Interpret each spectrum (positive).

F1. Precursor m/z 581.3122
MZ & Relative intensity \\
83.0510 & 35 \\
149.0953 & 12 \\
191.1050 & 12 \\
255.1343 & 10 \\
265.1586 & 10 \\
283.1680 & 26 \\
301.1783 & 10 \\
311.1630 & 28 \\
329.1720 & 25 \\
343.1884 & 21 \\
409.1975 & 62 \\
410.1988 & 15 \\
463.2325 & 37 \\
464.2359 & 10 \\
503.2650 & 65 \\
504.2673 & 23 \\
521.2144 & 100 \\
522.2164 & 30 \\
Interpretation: Tentative composition C30H46NO10+. The selected precursor is its M+1 isotope peak. Elutes at 172 s.

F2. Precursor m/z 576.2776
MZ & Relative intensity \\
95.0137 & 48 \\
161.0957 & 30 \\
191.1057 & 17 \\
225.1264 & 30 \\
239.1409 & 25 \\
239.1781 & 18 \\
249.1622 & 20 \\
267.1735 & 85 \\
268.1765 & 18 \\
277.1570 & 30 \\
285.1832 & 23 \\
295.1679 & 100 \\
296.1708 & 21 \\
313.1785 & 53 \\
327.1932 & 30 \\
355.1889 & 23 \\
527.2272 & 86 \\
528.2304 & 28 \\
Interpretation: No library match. Tentative formulas, best first: C23H47NO13P+ 0.10. Elutes at 173 s.

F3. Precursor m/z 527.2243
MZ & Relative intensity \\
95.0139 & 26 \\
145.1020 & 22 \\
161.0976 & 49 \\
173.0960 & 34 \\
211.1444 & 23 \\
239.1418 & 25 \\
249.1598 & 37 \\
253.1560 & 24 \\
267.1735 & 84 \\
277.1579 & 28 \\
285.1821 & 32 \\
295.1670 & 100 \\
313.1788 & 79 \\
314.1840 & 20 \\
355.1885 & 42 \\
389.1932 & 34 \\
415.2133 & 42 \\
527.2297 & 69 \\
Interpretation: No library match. Tentative formulas, best first: C27H36NaO9+ 0.12. Elutes at 173 s.

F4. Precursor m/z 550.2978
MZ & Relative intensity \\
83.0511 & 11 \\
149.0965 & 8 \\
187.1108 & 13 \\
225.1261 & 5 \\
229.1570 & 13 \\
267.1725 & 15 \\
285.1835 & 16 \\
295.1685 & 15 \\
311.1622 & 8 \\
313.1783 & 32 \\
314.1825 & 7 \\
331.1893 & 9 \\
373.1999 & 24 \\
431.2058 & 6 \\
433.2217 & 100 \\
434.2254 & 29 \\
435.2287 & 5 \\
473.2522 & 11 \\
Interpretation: Tentatively CC=C(C)C(=O)OC1C(C)=CC23OC2(CC(C)C3OC(C)=O)C(=O)C(C)C(OC(C)=O)C2C(C1O)C2(C)C or a related isomer (C29H40O9, [M+NH4]+). Likely class: Prenol lipids. Elutes at 176 s.
Annotated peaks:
  149.0965 = C10H13O+
  187.1108 = C13H15O+
  225.1261 = C16H17O+
  229.1570 = C16H21O+
  267.1725 = C19H23O+
  285.1835 = C19H25O2+
  295.1685 = C20H23O2+
  311.1622 = C20H23O3+
  313.1783 = C20H25O3+
  331.1893 = C20H27O4+
  373.1999 = C22H29O5+
  431.2058 = C24H31O7+
  433.2217 = C24H33O7+
  473.2522 = C27H37O7+ loss of C2H7NO2

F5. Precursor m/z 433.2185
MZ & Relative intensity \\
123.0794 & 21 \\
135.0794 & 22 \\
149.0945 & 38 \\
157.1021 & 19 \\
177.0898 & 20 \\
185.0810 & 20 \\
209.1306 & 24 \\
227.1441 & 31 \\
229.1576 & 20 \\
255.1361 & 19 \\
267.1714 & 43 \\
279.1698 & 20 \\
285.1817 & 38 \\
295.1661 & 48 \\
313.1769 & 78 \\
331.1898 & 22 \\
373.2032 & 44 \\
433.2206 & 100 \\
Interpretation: Tentative composition C24H33O7+. Elutes at 177 s.
Annotated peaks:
  123.0794 = C8H11O+
  135.0794 = C9H11O+
  149.0945 = C10H13O+
  157.1021 = C12H13+
  177.0898 = C11H13O2+
  185.0810 = C9H13O4+
  209.1306 = C16H17+
  227.1441 = C16H19O+
  229.1576 = C16H21O+
  255.1361 = C17H19O2+
  267.1714 = C19H23O+
  285.1817 = C19H25O2+
  295.1661 = C20H23O2+
  313.1769 = C20H25O3+
  331.1898 = C20H27O4+
  373.2032 = C22H29O5+ loss of C2H4O2
  433.2206 = C24H33O7+ (precursor)

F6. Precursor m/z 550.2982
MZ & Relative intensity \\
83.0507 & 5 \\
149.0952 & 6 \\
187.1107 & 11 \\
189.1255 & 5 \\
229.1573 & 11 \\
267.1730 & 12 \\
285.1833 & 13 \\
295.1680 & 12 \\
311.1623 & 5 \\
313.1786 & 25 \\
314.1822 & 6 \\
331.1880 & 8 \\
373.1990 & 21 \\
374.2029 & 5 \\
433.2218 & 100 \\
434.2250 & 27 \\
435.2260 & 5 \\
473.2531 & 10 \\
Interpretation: Tentatively CC=C(C)C(=O)OC1C(C)=CC23OC2(CC(C)C3OC(C)=O)C(=O)C(C)C(OC(C)=O)C2C(C1O)C2(C)C or a related isomer (C29H40O9, [M+NH4]+). Likely class: Prenol lipids. Elutes at 178 s.
Annotated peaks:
  83.0507 = C5H7O+
  149.0952 = C10H13O+
  187.1107 = C13H15O+
  189.1255 = C13H17O+
  229.1573 = C16H21O+
  267.1730 = C19H23O+
  285.1833 = C19H25O2+
  295.1680 = C20H23O2+
  311.1623 = C20H23O3+
  313.1786 = C20H25O3+
  331.1880 = C20H27O4+
  373.1990 = C22H29O5+
  433.2218 = C24H33O7+
  473.2531 = C27H37O7+ loss of C2H7NO2

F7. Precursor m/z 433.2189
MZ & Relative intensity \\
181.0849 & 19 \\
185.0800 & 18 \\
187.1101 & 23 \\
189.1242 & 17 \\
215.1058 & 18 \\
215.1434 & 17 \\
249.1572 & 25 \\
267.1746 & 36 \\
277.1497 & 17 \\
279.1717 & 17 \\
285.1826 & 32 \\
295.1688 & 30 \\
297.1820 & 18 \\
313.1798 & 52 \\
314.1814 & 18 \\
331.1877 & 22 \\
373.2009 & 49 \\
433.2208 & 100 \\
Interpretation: Likely formula C24H32O7 ([M+H]+, ion C24H33O7+). Elutes at 178 s.
Annotated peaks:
  181.0849 = C10H13O3+
  185.0800 = C9H13O4+
  187.1101 = C13H15O+
  215.1058 = C14H15O2+
  215.1434 = C15H19O+
  267.1746 = C19H23O+
  279.1717 = C20H23O+
  285.1826 = C19H25O2+
  295.1688 = C20H23O2+
  297.1820 = C20H25O2+
  313.1798 = C20H25O3+
  331.1877 = C20H27O4+
  373.2009 = C22H29O5+ loss of C2H4O2
  433.2208 = C24H33O7+ (precursor)

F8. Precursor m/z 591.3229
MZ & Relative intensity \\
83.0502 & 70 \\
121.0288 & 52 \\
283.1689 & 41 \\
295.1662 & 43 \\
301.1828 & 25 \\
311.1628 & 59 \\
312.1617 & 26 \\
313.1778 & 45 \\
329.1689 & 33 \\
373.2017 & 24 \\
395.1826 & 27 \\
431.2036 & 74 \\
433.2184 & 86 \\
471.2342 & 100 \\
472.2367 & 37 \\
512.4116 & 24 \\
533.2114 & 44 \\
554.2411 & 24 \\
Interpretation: Tentative composition C31H47N2O9+. This ion alone may not settle the call. Elutes at 178 s.
Annotated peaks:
  83.0502 = C5H7O+
  121.0288 = C7H5O2+
  283.1689 = C19H23O2+
  329.1689 = C15H25N2O6+
  373.2017 = C22H29O5+
  395.1826 = C19H27N2O7+

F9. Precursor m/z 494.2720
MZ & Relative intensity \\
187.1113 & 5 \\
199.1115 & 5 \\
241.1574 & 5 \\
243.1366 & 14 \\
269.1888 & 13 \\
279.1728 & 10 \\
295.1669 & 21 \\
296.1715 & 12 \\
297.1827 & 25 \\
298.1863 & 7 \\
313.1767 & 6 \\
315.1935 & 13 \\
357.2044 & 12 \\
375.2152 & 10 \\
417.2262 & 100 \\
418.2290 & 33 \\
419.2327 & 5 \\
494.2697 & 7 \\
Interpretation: Likely formula C26H36O8 ([M+NH4]+, ion C26H40NO8+). A better scan would help confirm this. Elutes at 180 s.
Annotated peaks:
  187.1113 = C13H15O+
  199.1115 = C14H15O+
  241.1574 = C17H21O+
  243.1366 = C16H19O2+
  269.1888 = C19H25O+
  296.1715 = C12H26NO7+
  297.1827 = C20H25O2+
  313.1767 = C20H25O3+
  315.1935 = C20H27O3+
  357.2044 = C22H29O4+
  375.2152 = C22H31O5+
  417.2262 = C24H33O6+ loss of C2H7NO2
  494.2697 = C26H40NO8+ (precursor)

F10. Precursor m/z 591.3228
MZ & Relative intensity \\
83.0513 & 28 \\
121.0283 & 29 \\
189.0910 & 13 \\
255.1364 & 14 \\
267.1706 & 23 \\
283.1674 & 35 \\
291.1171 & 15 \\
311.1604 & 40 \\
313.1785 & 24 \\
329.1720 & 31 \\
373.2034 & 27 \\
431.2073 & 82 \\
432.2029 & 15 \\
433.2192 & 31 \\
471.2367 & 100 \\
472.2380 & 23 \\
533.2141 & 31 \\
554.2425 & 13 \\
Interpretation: Tentative composition C31H47N2O9+. This ion alone may not settle the call. Elutes at 180 s.
Annotated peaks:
  121.0283 = C7H5O2+
  189.0910 = C12H13O2+
  267.1706 = C14H23N2O3+
  373.2034 = C22H29O5+
  431.2073 = C24H31O7+
  432.2029 = C23H30NO7+

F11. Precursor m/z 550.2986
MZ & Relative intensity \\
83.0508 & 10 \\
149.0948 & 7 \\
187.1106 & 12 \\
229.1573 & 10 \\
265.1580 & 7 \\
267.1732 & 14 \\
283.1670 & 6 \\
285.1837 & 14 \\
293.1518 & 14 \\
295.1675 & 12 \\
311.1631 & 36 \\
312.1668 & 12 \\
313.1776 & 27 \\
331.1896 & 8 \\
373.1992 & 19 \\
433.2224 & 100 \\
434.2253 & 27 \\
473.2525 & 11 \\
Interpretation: Likely formula C29H40O9 ([M+NH4]+, ion C29H44NO9+). Likely class: Prenol lipids. Elutes at 182 s.
Annotated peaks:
  83.0508 = C5H7O+
  149.0948 = C10H13O+
  187.1106 = C13H15O+
  229.1573 = C16H21O+
  265.1580 = C19H21O+
  267.1732 = C19H23O+
  283.1670 = C19H23O2+
  285.1837 = C19H25O2+
  293.1518 = C20H21O2+
  295.1675 = C20H23O2+
  311.1631 = C20H23O3+
  313.1776 = C20H25O3+
  331.1896 = C20H27O4+
  373.1992 = C22H29O5+
  433.2224 = C24H33O7+
  473.2525 = C27H37O7+ loss of C2H7NO2

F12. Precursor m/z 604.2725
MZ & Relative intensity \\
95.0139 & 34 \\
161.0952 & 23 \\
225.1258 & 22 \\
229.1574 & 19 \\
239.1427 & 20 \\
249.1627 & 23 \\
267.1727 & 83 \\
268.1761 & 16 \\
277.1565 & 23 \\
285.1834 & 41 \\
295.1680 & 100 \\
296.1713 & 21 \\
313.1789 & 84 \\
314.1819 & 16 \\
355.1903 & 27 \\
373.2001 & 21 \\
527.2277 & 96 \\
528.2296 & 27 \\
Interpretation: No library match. Tentative formulas, best first: C31H42NO11+ 0.10. Elutes at 183 s.

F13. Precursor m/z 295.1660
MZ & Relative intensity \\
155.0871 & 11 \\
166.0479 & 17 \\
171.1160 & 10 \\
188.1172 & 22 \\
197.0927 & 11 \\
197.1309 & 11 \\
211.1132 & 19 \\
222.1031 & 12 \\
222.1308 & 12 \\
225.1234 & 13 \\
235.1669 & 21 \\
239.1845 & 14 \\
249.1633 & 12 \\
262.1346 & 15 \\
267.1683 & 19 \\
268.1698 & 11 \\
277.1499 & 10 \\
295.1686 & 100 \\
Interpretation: Tentative composition C20H23O2+. A better scan would help confirm this. Elutes at 183 s.

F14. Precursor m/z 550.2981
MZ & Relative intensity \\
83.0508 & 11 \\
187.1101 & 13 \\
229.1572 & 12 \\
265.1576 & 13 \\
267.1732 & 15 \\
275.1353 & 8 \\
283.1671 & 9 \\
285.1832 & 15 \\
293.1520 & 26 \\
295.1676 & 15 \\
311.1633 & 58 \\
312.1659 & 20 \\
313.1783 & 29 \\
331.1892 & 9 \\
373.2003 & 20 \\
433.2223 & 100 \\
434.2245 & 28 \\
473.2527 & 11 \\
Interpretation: Tentative composition C29H44NO9+. Likely class: Prenol lipids. Elutes at 184 s.
Annotated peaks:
  83.0508 = C5H7O+
  187.1101 = C13H15O+
  229.1572 = C16H21O+
  265.1576 = C19H21O+
  267.1732 = C19H23O+
  283.1671 = C19H23O2+
  285.1832 = C19H25O2+
  293.1520 = C20H21O2+
  295.1676 = C20H23O2+
  311.1633 = C20H23O3+
  313.1783 = C20H25O3+
  331.1892 = C20H27O4+
  373.2003 = C22H29O5+
  433.2223 = C24H33O7+
  473.2527 = C27H37O7+ loss of C2H7NO2

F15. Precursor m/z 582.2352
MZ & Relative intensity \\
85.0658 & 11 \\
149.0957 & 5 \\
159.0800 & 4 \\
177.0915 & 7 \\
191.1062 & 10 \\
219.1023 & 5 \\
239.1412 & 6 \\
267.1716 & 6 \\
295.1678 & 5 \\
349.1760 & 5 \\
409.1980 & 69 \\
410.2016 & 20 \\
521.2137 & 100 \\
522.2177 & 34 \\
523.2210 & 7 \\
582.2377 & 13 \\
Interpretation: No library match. Tentative formulas, best first: C31H36NO10+ 0.18; C24H40NO15+ 0.13. Elutes at 185 s.

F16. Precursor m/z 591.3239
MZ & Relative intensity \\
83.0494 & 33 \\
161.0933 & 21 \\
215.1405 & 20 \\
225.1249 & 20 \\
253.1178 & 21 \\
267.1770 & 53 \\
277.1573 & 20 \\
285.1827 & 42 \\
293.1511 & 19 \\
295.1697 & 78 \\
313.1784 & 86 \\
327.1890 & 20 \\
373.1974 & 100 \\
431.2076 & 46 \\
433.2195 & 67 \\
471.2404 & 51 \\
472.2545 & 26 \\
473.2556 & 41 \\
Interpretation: Tentative composition C31H47N2O9+. This ion alone may not settle the call. Elutes at 186 s.
Annotated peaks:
  83.0494 = C5H7O+
  161.0933 = C6H13N2O3+
  253.1178 = C12H17N2O4+
  295.1697 = C20H23O2+
  327.1890 = C16H27N2O5+
  431.2076 = C24H31O7+
  471.2404 = C27H35O7+
  472.2545 = C23H38NO9+
  473.2556 = C27H37O7+

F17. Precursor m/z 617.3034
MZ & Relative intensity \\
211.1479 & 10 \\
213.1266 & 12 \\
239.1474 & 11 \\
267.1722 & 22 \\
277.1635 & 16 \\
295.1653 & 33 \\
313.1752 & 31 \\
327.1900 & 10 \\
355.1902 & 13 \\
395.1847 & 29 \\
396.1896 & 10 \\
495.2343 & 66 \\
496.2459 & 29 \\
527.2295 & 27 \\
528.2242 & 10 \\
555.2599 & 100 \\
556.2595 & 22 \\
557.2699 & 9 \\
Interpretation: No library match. No confident formula. Elutes at 186 s.

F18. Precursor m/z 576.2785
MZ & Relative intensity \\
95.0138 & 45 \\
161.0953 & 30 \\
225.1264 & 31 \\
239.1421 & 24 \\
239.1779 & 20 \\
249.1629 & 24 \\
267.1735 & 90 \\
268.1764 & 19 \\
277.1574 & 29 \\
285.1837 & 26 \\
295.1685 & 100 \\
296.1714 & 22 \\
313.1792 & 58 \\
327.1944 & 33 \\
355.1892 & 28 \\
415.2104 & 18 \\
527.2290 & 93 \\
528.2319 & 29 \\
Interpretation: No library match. Tentative formulas, best first: C30H42NO10+ 0.10. Elutes at 187 s.

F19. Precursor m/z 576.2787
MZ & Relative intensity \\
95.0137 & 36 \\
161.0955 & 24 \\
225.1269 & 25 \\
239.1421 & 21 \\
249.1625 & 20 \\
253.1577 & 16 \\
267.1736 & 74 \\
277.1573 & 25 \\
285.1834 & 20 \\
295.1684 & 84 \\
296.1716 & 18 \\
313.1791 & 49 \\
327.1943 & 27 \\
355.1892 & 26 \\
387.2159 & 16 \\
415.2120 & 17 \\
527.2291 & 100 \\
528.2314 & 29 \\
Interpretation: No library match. Tentative formulas, best first: C30H42NO10+ 0.13. Elutes at 187 s.

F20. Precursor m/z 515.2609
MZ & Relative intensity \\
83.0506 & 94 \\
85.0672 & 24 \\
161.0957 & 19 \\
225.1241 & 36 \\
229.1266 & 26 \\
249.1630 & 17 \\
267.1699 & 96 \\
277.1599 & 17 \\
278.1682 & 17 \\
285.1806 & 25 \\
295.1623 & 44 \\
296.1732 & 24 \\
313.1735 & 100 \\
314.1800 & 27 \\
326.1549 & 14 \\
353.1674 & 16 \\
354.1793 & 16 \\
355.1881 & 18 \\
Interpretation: Tentative composition C29H39O8+. A better scan would help confirm this. Some main peaks are unassigned, so the spectrum may be mixed. Elutes at 188 s.

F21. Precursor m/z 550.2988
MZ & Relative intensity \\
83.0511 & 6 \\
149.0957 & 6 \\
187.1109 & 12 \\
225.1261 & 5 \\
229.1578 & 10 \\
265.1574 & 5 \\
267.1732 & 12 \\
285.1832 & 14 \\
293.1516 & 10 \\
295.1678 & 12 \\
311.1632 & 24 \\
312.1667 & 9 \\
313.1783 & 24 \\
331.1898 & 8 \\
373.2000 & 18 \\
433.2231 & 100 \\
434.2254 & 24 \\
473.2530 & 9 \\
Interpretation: Likely formula C29H40O9 ([M+NH4]+, ion C29H44NO9+). Likely class: Prenol lipids. Elutes at 188 s.
Annotated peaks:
  149.0957 = C10H13O+
  187.1109 = C13H15O+
  225.1261 = C16H17O+
  229.1578 = C16H21O+
  265.1574 = C19H21O+
  267.1732 = C19H23O+
  285.1832 = C19H25O2+
  293.1516 = C20H21O2+
  295.1678 = C20H23O2+
  311.1632 = C20H23O3+
  313.1783 = C20H25O3+
  331.1898 = C20H27O4+
  373.2000 = C22H29O5+
  433.2231 = C24H33O7+
  473.2530 = C27H37O7+ loss of C2H7NO2

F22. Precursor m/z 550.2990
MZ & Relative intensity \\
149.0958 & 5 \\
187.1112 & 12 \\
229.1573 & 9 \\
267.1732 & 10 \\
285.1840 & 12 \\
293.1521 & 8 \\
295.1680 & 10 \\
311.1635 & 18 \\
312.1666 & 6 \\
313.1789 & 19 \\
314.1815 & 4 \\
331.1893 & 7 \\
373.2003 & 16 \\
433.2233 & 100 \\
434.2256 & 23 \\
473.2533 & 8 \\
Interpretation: Tentatively CC=C(C)C(=O)OC1C(C)=CC23OC2(CC(C)C3OC(C)=O)C(=O)C(C)C(OC(C)=O)C2C(C1O)C2(C)C or a related isomer (C29H40O9, [M+NH4]+). Likely class: Prenol lipids. Elutes at 189 s.
Annotated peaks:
  149.0958 = C10H13O+
  187.1112 = C13H15O+
  229.1573 = C16H21O+
  267.1732 = C19H23O+
  285.1840 = C19H25O2+
  293.1521 = C20H21O2+
  295.1680 = C20H23O2+
  311.1635 = C20H23O3+
  313.1789 = C20H25O3+
  331.1893 = C20H27O4+
  373.2003 = C22H29O5+
  433.2233 = C24H33O7+
  473.2533 = C27H37O7+ loss of C2H7NO2

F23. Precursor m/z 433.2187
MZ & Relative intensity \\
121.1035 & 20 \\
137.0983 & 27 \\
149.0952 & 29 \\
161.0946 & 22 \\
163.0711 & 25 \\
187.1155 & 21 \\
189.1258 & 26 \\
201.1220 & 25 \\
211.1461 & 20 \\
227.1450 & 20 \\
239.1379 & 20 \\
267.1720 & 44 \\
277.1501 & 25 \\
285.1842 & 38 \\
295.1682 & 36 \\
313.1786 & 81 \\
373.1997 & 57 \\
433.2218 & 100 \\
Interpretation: Likely formula C24H32O7 ([M+H]+, ion C24H33O7+). Elutes at 193 s.
Annotated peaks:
  149.0952 = C10H13O+
  161.0946 = C11H13O+
  189.1258 = C13H17O+
  211.1461 = C16H19+
  227.1450 = C16H19O+
  267.1720 = C19H23O+
  285.1842 = C19H25O2+
  295.1682 = C20H23O2+
  313.1786 = C20H25O3+
  373.1997 = C22H29O5+ loss of C2H4O2
  433.2218 = C24H33O7+ (precursor)

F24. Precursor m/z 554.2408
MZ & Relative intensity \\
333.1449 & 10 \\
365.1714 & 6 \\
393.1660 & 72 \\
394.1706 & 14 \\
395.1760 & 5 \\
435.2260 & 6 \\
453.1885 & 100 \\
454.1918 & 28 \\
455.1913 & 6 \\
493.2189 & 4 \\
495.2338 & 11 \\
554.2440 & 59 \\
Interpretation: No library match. Tentative formulas, best first: C23H40NO14+ 0.17. Elutes at 193 s.

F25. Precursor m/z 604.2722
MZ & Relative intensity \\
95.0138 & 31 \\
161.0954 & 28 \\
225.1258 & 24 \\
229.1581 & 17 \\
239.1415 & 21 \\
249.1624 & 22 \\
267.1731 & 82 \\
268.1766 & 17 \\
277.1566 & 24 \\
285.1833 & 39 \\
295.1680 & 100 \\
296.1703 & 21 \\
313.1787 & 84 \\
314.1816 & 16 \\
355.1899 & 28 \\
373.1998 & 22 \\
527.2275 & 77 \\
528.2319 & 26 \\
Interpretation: Likely formula C31H38O11 ([M+NH4]+, ion C31H42NO11+). A better scan would help confirm this. Elutes at 195 s.
Annotated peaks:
  95.0138 = C5H3O2+
  161.0954 = C11H13O+
  225.1258 = C16H17O+
  229.1581 = C16H21O+
  239.1415 = C17H19O+
  249.1624 = C19H21+
  267.1731 = C19H23O+
  277.1566 = C20H21O+
  285.1833 = C19H25O2+
  295.1680 = C20H23O2+
  313.1787 = C20H25O3+
  355.1899 = C22H27O4+
  373.1998 = C22H29O5+
  527.2275 = C29H35O9+ loss of C2H7NO2

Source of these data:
Source given for the study: eudicotyledons
MS platform: Maxis II q-TOF
Preparation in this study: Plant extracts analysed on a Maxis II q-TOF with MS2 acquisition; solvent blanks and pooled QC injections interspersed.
Data set: Various plant parts
